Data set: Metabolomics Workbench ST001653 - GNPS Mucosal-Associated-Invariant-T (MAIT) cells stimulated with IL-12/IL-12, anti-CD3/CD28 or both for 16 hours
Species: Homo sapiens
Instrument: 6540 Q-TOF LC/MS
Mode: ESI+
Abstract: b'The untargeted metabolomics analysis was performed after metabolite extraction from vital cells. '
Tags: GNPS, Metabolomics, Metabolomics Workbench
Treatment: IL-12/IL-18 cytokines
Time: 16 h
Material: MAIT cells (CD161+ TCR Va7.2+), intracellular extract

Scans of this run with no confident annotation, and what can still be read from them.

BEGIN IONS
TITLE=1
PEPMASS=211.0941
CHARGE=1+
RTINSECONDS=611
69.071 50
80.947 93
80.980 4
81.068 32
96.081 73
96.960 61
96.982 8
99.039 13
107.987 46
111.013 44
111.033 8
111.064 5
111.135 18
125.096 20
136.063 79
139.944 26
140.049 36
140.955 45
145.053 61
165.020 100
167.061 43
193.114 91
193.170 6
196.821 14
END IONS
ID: Precursor loses C2H5NO2 to 136.063. No confident formula. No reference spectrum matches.

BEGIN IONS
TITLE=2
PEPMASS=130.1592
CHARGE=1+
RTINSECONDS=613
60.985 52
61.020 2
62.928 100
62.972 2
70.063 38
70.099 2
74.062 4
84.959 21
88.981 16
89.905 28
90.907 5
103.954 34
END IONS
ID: Best ion formula, uncertain: C8H20N+. A better scan would help confirm this. Some main peaks are unassigned, so the spectrum may be mixed.

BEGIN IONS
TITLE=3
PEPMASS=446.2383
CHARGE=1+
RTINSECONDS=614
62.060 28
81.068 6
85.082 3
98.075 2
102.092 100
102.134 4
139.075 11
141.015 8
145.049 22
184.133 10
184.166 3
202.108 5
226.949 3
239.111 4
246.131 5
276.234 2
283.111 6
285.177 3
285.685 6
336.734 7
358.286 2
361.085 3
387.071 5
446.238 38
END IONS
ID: Fragments with one fitting formula: 102.092 C5H12NO+, 62.060 C2H8NO+. No confident formula. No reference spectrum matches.

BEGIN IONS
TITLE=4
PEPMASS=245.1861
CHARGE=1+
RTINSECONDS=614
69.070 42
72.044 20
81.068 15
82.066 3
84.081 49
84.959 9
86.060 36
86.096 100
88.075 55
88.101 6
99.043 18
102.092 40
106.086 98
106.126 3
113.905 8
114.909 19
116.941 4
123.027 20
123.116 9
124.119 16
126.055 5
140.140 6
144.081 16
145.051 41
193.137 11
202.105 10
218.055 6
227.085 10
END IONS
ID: Ion C12H25N2O3+, likely [M+H]+ of C12H24N2O3; structure open. Likely class: Carboxylic acids and derivatives.
Fragment ions: m/z 69.070 C5H9+; m/z 72.044 C3H6NO+; m/z 84.081 C5H10N+; m/z 86.060 C4H8NO+; m/z 86.096 C5H12N+; m/z 88.075 C4H10NO+; m/z 102.092 C5H12NO+; m/z 106.086 C4H12NO2+; m/z 123.116 C9H15+; m/z 126.055 C6H8NO2+

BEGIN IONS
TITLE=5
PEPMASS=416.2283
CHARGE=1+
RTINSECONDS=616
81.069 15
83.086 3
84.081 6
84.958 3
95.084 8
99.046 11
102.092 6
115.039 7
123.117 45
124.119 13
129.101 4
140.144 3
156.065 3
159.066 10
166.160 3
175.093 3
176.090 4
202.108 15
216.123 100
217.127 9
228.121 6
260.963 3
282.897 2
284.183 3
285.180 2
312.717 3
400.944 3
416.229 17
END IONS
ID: Ion C20H34NO8+, likely [M+H]+ of C20H33NO8; structure open. A better scan would help confirm this.
Fragment ions: m/z 84.081 C5H10N+; m/z 102.092 C5H12NO+; m/z 115.039 C5H7O3+; m/z 123.117 C9H15+; m/z 202.108 C9H16NO4+; m/z 216.123 C10H18NO4+; m/z 416.229 C20H34NO8+ precursor

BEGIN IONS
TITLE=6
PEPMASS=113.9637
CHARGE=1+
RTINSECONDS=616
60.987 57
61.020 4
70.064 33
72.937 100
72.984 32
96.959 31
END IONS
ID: Reads as inorganic or metal-containing ion.

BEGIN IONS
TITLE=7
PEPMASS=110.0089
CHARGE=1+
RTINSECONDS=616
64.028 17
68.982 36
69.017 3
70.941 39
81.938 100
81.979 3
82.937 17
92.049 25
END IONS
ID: Reads as inorganic or metal-containing ion.

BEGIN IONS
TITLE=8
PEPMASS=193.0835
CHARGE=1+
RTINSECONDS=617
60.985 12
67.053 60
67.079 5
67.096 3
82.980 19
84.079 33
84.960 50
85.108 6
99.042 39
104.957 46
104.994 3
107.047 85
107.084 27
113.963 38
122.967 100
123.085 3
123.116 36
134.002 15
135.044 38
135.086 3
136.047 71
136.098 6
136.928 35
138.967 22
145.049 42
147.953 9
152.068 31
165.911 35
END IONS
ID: Precursor loses C3H2O3 to 107.084. No confident formula. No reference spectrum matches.

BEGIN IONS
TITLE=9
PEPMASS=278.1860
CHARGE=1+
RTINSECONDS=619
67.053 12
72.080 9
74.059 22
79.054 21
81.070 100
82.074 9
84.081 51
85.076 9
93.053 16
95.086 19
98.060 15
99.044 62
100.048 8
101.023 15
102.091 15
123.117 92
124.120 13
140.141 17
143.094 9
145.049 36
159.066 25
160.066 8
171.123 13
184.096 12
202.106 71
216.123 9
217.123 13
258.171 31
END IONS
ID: Fragments with one fitting formula: 123.117 C9H15+, 99.044 C5H7O2+, 95.086 C7H11+, 85.076 C4H9N2+, 84.081 C5H10N+, 81.070 C6H9+, 79.054 C6H7+, 74.059 C3H8NO+, 72.080 C4H10N+, 67.053 C5H7+. No confident formula. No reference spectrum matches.

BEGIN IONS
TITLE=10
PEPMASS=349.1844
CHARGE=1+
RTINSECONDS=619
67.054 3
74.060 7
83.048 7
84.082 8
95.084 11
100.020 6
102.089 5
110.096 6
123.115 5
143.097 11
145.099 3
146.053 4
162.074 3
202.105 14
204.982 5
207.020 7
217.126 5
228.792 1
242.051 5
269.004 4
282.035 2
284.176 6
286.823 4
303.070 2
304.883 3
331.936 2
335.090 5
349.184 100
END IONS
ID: Fragments with one fitting formula: 110.096 C7H12N+, 74.060 C3H8NO+, 67.054 C5H7+. No confident formula. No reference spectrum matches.

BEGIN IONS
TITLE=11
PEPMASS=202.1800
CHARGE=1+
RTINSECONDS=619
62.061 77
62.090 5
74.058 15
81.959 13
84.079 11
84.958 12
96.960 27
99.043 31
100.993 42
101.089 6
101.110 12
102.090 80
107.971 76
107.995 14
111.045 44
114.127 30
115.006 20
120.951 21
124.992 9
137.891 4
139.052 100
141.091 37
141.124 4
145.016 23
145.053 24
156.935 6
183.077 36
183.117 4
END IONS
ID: Ion C11H24NO2+, likely [M+H]+ of C11H23NO2; structure open. Some main peaks are unassigned, so the spectrum may be mixed.

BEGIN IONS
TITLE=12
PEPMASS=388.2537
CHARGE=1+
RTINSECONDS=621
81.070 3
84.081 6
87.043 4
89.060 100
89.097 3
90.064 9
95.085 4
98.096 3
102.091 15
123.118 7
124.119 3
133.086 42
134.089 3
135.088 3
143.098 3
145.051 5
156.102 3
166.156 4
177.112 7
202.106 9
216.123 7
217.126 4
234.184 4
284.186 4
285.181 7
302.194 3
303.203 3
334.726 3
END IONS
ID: Likely Octaethylene glycol, OCCOCCOCCOCCOCCOCCOCCOCCO (C16H34O9, [M+NH4]+).
Fragment ions: m/z 89.060 C4H9O2+ from *CCOCCO; m/z 133.086 C6H13O3+ from *CCOCCOCCO; m/z 177.112 C8H17O4+ from *CCOCCOCCOCCO; m/z 202.106 C9H16NO4+; m/z 284.186 C15H26NO4+
Candidates for C16H34O9 [M+NH4]+, with the chance of each: 83% Octaethylene glycol, OCCOCCOCCOCCOCCOCCOCCOCCO; 17% other

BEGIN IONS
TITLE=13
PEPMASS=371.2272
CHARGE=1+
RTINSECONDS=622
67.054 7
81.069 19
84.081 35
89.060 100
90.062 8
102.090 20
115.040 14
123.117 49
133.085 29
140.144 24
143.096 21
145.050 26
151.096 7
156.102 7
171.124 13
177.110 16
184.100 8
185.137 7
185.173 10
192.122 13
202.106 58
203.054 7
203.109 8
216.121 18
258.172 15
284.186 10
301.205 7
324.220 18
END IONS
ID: Fragments with one fitting formula: 156.102 C8H14NO2+, 123.117 C9H15+, 89.060 C4H9O2+, 84.081 C5H10N+, 81.069 C6H9+, 67.054 C5H7+. No confident formula. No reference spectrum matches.

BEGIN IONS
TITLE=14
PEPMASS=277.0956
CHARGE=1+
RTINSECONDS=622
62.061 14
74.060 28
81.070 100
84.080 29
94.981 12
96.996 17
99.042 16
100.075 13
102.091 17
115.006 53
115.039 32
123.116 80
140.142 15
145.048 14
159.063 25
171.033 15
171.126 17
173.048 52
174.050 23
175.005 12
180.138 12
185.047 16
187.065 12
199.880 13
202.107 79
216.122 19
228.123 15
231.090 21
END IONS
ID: Precursor loses CH2O2 to 231.090. Fragments with one fitting formula: 123.116 C9H15+, 115.039 C5H7O3+, 84.080 C5H10N+, 81.070 C6H9+, 74.060 C3H8NO+, 62.061 C2H8NO+. Candidate ion formulas, none certain: C9H17N4O4S+ (89% of fragment height). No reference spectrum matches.

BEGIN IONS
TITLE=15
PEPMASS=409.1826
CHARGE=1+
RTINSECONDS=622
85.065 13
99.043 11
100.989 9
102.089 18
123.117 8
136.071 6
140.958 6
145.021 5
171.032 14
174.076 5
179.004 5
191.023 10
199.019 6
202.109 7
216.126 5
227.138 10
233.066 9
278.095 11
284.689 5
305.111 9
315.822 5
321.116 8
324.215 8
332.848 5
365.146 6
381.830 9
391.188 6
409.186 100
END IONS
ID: Best ion formula, uncertain: C16H34KO9+. Another ion of the same compound would help confirm this.
